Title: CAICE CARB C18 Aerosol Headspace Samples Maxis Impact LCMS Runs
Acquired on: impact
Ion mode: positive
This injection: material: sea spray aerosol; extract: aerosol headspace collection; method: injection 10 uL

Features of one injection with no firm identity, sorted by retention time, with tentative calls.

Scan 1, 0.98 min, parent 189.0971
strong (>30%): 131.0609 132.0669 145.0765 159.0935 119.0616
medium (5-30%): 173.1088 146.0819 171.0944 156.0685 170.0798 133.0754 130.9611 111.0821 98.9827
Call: Low-mass fragments fit 111.0821 C7H11O+. No confident formula. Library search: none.

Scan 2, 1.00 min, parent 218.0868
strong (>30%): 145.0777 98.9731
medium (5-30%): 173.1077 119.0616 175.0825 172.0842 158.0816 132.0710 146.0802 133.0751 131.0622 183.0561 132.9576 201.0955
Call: Mass differences fit HNCO to 175.0825, CH2O2 to 172.0842. No confident formula. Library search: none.

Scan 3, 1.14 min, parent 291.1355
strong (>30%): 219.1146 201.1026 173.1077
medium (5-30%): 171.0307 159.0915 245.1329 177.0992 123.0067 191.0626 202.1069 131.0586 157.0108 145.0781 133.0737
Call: Mass differences fit CH2O2 to 245.1329. Tentative formulas, best first: C12H23N2O4S+, score 0.49; C15H19N2O4+, score 0.15. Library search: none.
